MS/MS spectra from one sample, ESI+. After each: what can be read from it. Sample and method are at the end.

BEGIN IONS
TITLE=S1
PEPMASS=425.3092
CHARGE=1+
81.0704 40 C6H9+
83.0860 19 C6H11+
85.0653 34 C5H9O+
89.0602 16 C4H9O2+
95.0860 18 C7H11+
97.0652 17 C6H9O+
99.0808 100 C6H11O+
107.0869 16
117.0912 38 C6H13O2+
143.1067 23 C8H15O2+
155.1064 18 C9H15O2+
157.1222 32 C9H17O2+
240.2318 38
381.2420 34
END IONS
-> C21H45O8+; most likely C21H44O8 as [M+H]+. No structure assigned. Observed at 4.3 min.

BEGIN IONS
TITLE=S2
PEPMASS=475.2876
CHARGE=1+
89.0609 1
93.0704 1 C7H9+
95.0860 1 C7H11+
99.0444 1 C5H7O2+
107.0857 1 C8H11+
109.1012 1 C8H13+
125.0963 1 C8H13O+
133.1010 1
371.2397 3 C18H36NaO6+
387.2338 1
429.2817 17 C21H42NaO7+
430.2851 5
441.2485 1
475.2869 100 C22H44NaO9+ (precursor)
END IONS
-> C22H44NaO9+; most likely C22H44O9 as [M+Na]+. No structure assigned. Another ion of the same compound would help confirm this. Observed at 4.3 min.

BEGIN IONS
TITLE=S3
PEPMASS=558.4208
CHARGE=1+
81.0704 21 C6H9+
85.0653 34 C5H9O+
97.0652 13 C6H9O+
99.0808 100 C6H11O+
115.0755 20 C6H11O2+
117.0911 44 C6H13O2+
127.1117 17 C8H15O+
143.1065 20 C8H15O2+
155.1065 24 C9H15O2+
157.1222 43 C9H17O2+
175.1327 17 C9H19O3+
215.1639 30 C12H23O3+
233.1744 11 C12H25O4+
541.3942 15 C27H57O10+
END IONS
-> Tentatively PPG (9), CC(O)COC(C)COC(C)COC(C)COC(C)COC(C)COC(C)COC(C)COC(C)CO or a related isomer (C27H56O10, [M+NH4]+). Observed at 4.3 min.
Candidates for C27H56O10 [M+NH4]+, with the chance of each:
  PPG (9), CC(O)COC(C)COC(C)COC(C)COC(C)COC(C)COC(C)COC(C)COC(C)CO: 0.18
  not listed: 0.82

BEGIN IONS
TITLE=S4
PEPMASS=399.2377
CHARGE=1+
81.0704 16 C6H9+
83.0860 23 C6H11+
95.0859 12 C7H11+
97.1015 65 C7H13+
107.0858 18 C8H11+
109.1014 100 C8H13+
125.0961 78 C8H13O+
171.1015 12 C9H15O3+
173.1171 26 C9H17O3+
185.0959 38 C13H13O+
189.1119 60 C9H17O4+
227.1274 42 C12H19O4+
240.2318 21
399.2375 83 C21H35O7+ (precursor)
END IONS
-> C21H35O7+; most likely C21H34O7 as [M+H]+. No structure assigned. Observed at 4.3 min.

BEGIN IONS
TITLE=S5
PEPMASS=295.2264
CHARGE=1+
81.0704 65 C6H9+
93.0703 38 C7H9+
95.0859 74 C7H11+
99.0808 32 C6H11O+
107.0858 47 C8H11+
109.1014 50 C8H13+
119.0857 33 C9H11+
121.1012 44 C9H13+
123.0805 40 C8H11O+
135.1168 35 C10H15+
171.1378 44 C10H19O2+
177.1635 33 C13H21+
211.0751 100
277.2156 95 C18H29O2+
END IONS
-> C18H31O3+; most likely C18H30O3 as [M+H]+. No structure assigned. Observed at 4.3 min.

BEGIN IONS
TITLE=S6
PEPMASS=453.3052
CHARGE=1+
81.0704 16 C6H9+
83.0860 5 C6H11+
85.0653 18 C5H9O+
87.0445 100 C4H7O2+
97.0652 8 C6H9O+
99.0808 53 C6H11O+
115.0755 8 C6H11O2+
117.0911 11 C6H13O2+
127.1117 5 C8H15O+
143.1066 10 C8H15O2+
145.0857 7 C7H13O3+
155.1065 9 C9H15O2+
157.1222 15 C9H17O2+
215.1639 7 C12H23O3+
END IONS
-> C22H45O9+; most likely C22H44O9 as [M+H]+. No structure assigned. Observed at 4.3 min.

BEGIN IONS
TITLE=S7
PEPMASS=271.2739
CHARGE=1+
240.2317 100 C15H30NO+
241.2351 20
254.2473 14 C16H32NO+
271.2738 42 C16H35N2O+ (precursor)
END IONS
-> Tentatively N-[3-(methylamino)propyl]dodecanamide, CCCCCCCCCCCC(=O)NCCCNC or a related isomer (C16H34N2O, [M+H]+). Observed at 4.4 min.
Candidates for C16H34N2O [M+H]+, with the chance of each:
  N-[3-(methylamino)propyl]dodecanamide, CCCCCCCCCCCC(=O)NCCCNC: 0.66
  not listed: 0.34

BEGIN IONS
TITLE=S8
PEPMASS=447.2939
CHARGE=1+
81.0704 4 C6H9+
89.0601 3 C4H9O2+
97.1016 4 C7H13+
107.0858 4 C8H11+
123.1169 5 C9H15+
125.0962 6 C8H13O+
133.0647 21 C9H9O+
187.1327 4 C10H19O3+
189.1117 6 C9H17O4+
227.1274 10 C12H19O4+
243.1586 8 C13H23O4+
245.1377 10 C12H21O5+
413.2534 8
447.2924 100 C21H44NaO8+ (precursor)
END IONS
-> C21H44NaO8+; most likely C21H44O8 as [M+Na]+. No structure assigned. Another ion of the same compound would help confirm this. Observed at 4.4 min.

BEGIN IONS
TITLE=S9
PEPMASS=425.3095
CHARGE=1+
81.0704 43 C6H9+
85.0653 37 C5H9O+
89.0602 18 C4H9O2+
93.0705 17 C7H9+
95.0860 20 C7H11+
97.0652 22 C6H9O+
99.0444 18 C5H7O2+
99.0808 100 C6H11O+
117.0911 36 C6H13O2+
125.0961 21 C8H13O+
143.1065 23 C8H15O2+
155.1065 23 C9H15O2+
157.1223 32 C9H17O2+
240.2318 19
END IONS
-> C21H45O8+; most likely C21H44O8 as [M+H]+. No structure assigned. Observed at 4.4 min.

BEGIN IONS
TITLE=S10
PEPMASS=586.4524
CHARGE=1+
81.0704 26 C6H9+
83.0860 16 C6H11+
85.0652 35 C5H9O+
89.0601 20 C4H9O2+
99.0807 100 C6H11O+
115.0755 31 C6H11O2+
117.0911 60 C6H13O2+
127.1117 21 C8H15O+
143.1065 22 C8H15O2+
155.1064 26 C9H15O2+
157.1221 52 C9H17O2+
175.1327 25 C9H19O3+
215.1637 37 C12H23O3+
541.3936 23 C27H57O10+
END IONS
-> Tentative composition C29H64NO10+. A better scan would help confirm this. Observed at 4.4 min.

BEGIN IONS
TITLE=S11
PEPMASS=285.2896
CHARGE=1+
240.2318 100 C15H30NO+
241.2351 20
285.2895 62 C17H37N2O+ (precursor)
END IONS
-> Likely N-[3-(Dimethylamino)propyl]dodecanamide, CCCCCCCCCCCC(=O)NCCCN(C)C or a close isomer (C17H36N2O, [M+H]+). Class: Fatty Acyls. Observed at 4.4 min.
Candidates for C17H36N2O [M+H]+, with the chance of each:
  N-[3-(Dimethylamino)propyl]dodecanamide, CCCCCCCCCCCC(=O)NCCCN(C)C: 0.74
  not listed: 0.26

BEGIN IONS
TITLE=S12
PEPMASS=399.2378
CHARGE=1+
81.0712 22
83.0860 28 C6H11+
93.0703 15 C7H9+
95.0860 20 C7H11+
97.1015 64 C7H13+
107.0858 27 C8H11+
109.1014 100 C8H13+
125.0961 84 C8H13O+
135.0821 13
173.1172 25 C9H17O3+
189.1119 65 C9H17O4+
227.1274 54 C12H19O4+
240.2317 30
399.2375 91 C21H35O7+ (precursor)
END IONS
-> C21H35O7+; most likely C21H34O7 as [M+H]+. No structure assigned. Observed at 4.4 min.

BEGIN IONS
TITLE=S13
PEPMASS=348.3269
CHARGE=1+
91.0546 35 C7H7+
92.0580 3
95.0860 3 C7H11+
97.1016 3 C7H13+
99.0444 3
119.0856 22 C9H11+
120.0890 3
125.0960 5 C8H13O+
136.1117 3 C9H14N+
189.1118 7
228.2316 3 C14H30NO+
256.2630 21 C16H34NO+
257.2664 4
348.3256 100 C23H42NO+ (precursor)
END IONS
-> C23H42NO+; most likely C23H42NO as [M]+. No structure assigned. Class: Benzene and substituted derivatives. Observed at 4.4 min.

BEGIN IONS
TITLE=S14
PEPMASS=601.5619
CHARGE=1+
240.2316 100 C15H30NO+
241.2350 18
301.2843 45 C17H37N2O2+
302.2875 9
END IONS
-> Tentative composition C34H73N4O4+. Observed at 4.4 min.
Candidates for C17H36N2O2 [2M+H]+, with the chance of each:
  lauramidopropyl dimethylamine oxide, CCCCCCCCCCCC(=O)NCCC[N+](C)(C)[O-]: 0.30
  not listed: 0.70

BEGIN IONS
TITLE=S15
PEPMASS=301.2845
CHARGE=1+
240.2317 100 C15H30NO+
241.2350 20
301.2843 13 C17H37N2O2+ (precursor)
END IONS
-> Likely lauramidopropyl dimethylamine oxide, CCCCCCCCCCCC(=O)NCCC[N+](C)(C)[O-] or a close isomer (C17H36N2O2, [M+H]+). Class: Fatty Acyls. Observed at 4.5 min.
Candidates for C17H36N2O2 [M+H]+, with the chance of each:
  lauramidopropyl dimethylamine oxide, CCCCCCCCCCCC(=O)NCCC[N+](C)(C)[O-]: 0.76
  not listed: 0.24

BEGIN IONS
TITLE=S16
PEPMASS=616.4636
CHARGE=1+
85.0652 10 C5H9O+
87.0446 8 C4H7O2+
89.0601 23 C4H9O2+
99.0808 26 C6H11O+
115.0755 16 C6H11O2+
117.0912 100 C6H13O2+
125.0961 12 C8H13O+
133.0859 15
157.1221 11 C9H17O2+
175.1328 41 C9H19O3+
189.1119 9 C9H17O4+
215.1637 8 C12H23O3+
227.1274 17 C12H19O4+
233.1743 15 C12H25O4+
END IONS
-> Likely PPG (10), CC(O)COC(C)COC(C)COC(C)COC(C)COC(C)COC(C)COC(C)COC(C)COC(C)CO or a close isomer (C30H62O11, [M+NH4]+). Observed at 4.5 min.
Candidates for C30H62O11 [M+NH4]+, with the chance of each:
  PPG (10), CC(O)COC(C)COC(C)COC(C)COC(C)COC(C)COC(C)COC(C)COC(C)COC(C)CO: 0.45
  CC(O)COC(C)COC(C)COC(C)COC(C)COCC(C)OCC(C)OCC(C)OCC(C)OCC(C)O: 0.05
  not listed: 0.50

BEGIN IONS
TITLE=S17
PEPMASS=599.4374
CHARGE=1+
81.0704 21 C6H9+
85.0653 32 C5H9O+
89.0601 18 C4H9O2+
99.0808 83 C6H11O+
115.0755 28 C6H11O2+
117.0911 97 C6H13O2+
125.0961 17 C8H13O+
143.1064 17 C8H15O2+
155.1065 19 C9H15O2+
157.1221 27 C9H17O2+
175.1327 32 C9H19O3+
215.1637 17 C12H23O3+
240.2318 100
301.2843 52
END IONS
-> Tentative composition C30H63O11+. Another ion of the same compound would help confirm this. Observed at 4.5 min.

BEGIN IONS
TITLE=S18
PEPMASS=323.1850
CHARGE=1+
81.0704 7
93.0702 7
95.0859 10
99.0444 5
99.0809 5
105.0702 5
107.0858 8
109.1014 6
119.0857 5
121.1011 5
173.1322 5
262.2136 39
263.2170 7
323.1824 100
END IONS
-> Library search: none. Formula: undetermined. Small ions: 173.1322 C13H17+, 121.1011 C9H13+, 119.0857 C9H11+, 109.1014 C8H13+, 107.0858 C8H11+, 105.0702 C8H9+, 99.0809 C6H11O+, 99.0444 C5H7O2+, 95.0859 C7H11+, 93.0702 C7H9+, 81.0704 C6H9+. Observed at 4.5 min.

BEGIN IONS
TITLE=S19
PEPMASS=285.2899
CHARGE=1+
127.1117 14 C8H15O+
158.1900 4 C10H24N+
240.2317 100 C15H30NO+
241.2351 21
285.2917 59 C17H37N2O+ (precursor)
END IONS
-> Likely N-[3-(Dimethylamino)propyl]dodecanamide, CCCCCCCCCCCC(=O)NCCCN(C)C or a close isomer (C17H36N2O, [M+H]+). Class: Fatty Acyls. Observed at 4.5 min.
Candidates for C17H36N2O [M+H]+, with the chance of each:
  N-[3-(Dimethylamino)propyl]dodecanamide, CCCCCCCCCCCC(=O)NCCCN(C)C: 0.73
  not listed: 0.27

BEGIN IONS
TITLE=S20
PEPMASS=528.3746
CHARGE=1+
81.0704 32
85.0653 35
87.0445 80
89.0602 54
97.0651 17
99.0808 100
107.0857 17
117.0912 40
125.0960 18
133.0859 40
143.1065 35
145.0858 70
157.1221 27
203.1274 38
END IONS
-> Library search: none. Candidate ion formulas, none certain: C25H54NO10+, score 0.31. Small ions: 117.0912 C6H13O2+, 107.0857 C8H11+, 99.0808 C6H11O+, 97.0651 C6H9O+, 89.0602 C4H9O2+, 87.0445 C4H7O2+, 85.0653 C5H9O+, 81.0704 C6H9+. Observed at 4.6 min.

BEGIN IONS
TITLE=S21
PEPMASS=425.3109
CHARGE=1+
81.0704 9 C6H9+
85.0653 9 C5H9O+
89.0601 15 C4H9O2+
95.0859 5 C7H11+
99.0443 7 C5H7O2+
99.0807 22 C6H11O+
117.0911 10 C6H13O2+
133.0647 12 C9H9O+
133.0858 7
143.1064 5 C8H15O2+
155.1065 5 C9H15O2+
157.1220 9 C9H17O2+
171.1377 100 C10H19O2+
172.1410 7
END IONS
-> C21H45O8+; most likely C21H44O8 as [M+H]+. No structure assigned. A better scan would help confirm this. Observed at 4.6 min.

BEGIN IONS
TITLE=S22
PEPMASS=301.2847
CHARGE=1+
240.2317 100 C15H30NO+
241.2350 20
301.2843 13 C17H37N2O2+ (precursor)
END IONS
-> Likely lauramidopropyl dimethylamine oxide, CCCCCCCCCCCC(=O)NCCC[N+](C)(C)[O-] or a close isomer (C17H36N2O2, [M+H]+). Class: Fatty Acyls. Observed at 4.6 min.
Candidates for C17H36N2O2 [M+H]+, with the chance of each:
  lauramidopropyl dimethylamine oxide, CCCCCCCCCCCC(=O)NCCC[N+](C)(C)[O-]: 0.76
  not listed: 0.24

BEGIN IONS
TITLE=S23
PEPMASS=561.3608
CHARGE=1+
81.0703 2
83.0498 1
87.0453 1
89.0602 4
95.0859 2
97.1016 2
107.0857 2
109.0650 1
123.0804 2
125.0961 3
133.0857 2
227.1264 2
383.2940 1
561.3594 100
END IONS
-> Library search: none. Formula: undetermined. Small ions: 109.0650 C7H9O+, 107.0857 C8H11+, 97.1016 C7H13+, 95.0859 C7H11+, 89.0602 C4H9O2+, 83.0498 C5H7O+, 81.0703 C6H9+. Observed at 4.6 min.

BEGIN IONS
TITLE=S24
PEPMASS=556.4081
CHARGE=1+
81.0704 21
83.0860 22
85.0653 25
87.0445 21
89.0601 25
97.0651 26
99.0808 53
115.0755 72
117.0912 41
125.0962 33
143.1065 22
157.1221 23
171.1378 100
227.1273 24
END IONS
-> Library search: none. Formula: undetermined. Small ions: 125.0962 C8H13O+, 117.0912 C6H13O2+, 115.0755 C6H11O2+, 99.0808 C6H11O+, 97.0651 C6H9O+, 89.0601 C4H9O2+, 87.0445 C4H7O2+, 85.0653 C5H9O+, 83.0860 C6H11+, 81.0704 C6H9+. Observed at 4.6 min.

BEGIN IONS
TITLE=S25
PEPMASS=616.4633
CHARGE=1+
81.0704 21 C6H9+
85.0652 35 C5H9O+
97.0651 13 C6H9O+
99.0807 100 C6H11O+
115.0755 28 C6H11O2+
117.0911 60 C6H13O2+
127.1117 21 C8H15O+
143.1065 19 C8H15O2+
155.1064 23 C9H15O2+
157.1221 43 C9H17O2+
175.1327 25 C9H19O3+
215.1639 33 C12H23O3+
233.1743 11 C12H25O4+
599.4358 11 C30H63O11+
END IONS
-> Tentatively PPG (10), CC(O)COC(C)COC(C)COC(C)COC(C)COC(C)COC(C)COC(C)COC(C)COC(C)CO or a related isomer (C30H62O11, [M+NH4]+). Class: Organooxygen compounds. Observed at 4.6 min.

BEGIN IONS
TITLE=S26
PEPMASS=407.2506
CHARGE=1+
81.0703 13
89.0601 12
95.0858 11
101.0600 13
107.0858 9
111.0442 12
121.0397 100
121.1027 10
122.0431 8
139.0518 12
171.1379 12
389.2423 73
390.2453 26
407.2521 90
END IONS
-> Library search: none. Candidate ion formulas, none certain: C20H36N2NaO5+, score 0.09. Neutral losses: H2O to 389.2423. Small ions: 111.0442 C6H7O2+, 107.0858 C8H11+, 101.0600 C5H9O2+, 95.0858 C7H11+, 89.0601 C4H9O2+, 81.0703 C6H9+. Observed at 4.6 min.

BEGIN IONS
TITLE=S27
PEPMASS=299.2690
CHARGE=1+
85.0765 4 C4H9N2+
86.0605 27 C4H8NO+
99.0920 100 C5H11N2+
100.0952 5
117.1023 34 C5H13N2O+
240.2317 6 C15H30NO+
254.2472 10 C16H32NO+
256.2265 4 C15H30NO2+
299.2687 78 C17H35N2O2+ (precursor)
END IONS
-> Tentative composition C17H35N2O2+. Observed at 4.7 min.

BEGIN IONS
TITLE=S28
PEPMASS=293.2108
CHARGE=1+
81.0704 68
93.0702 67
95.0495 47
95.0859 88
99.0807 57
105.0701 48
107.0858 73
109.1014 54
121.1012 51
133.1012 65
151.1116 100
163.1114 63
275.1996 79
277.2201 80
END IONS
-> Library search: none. Formula: undetermined. Small ions: 121.1012 C9H13+, 109.1014 C8H13+, 107.0858 C8H11+, 105.0701 C8H9+, 99.0807 C6H11O+, 95.0859 C7H11+, 95.0495 C6H7O+, 93.0702 C7H9+, 81.0704 C6H9+. Observed at 4.7 min.

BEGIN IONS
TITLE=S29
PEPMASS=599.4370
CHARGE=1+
81.0704 24 C6H9+
85.0653 37 C5H9O+
97.0651 17 C6H9O+
99.0808 100 C6H11O+
115.0755 32 C6H11O2+
117.0911 54 C6H13O2+
155.1065 23 C9H15O2+
157.1221 40 C9H17O2+
175.1327 18 C9H19O3+
215.1638 22 C12H23O3+
240.2317 32
299.2688 28
300.2718 31
301.2831 17
END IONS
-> Likely PPG (10), CC(O)COC(C)COC(C)COC(C)COC(C)COC(C)COC(C)COC(C)COC(C)COC(C)CO or a close isomer (C30H62O11, [M+H]+). Class: Organooxygen compounds. Observed at 4.7 min.
Candidates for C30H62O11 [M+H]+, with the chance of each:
  PPG (10), CC(O)COC(C)COC(C)COC(C)COC(C)COC(C)COC(C)COC(C)COC(C)COC(C)CO: 0.17
  not listed: 0.83

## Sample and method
Source given for the study: environmental samples
Mass spectrometer: Q Exactive
Sample: setting: roommates apartment; extract: 50% ethanol swab; material: surface swab
Project: MS Human Habitat Group 4
Accession: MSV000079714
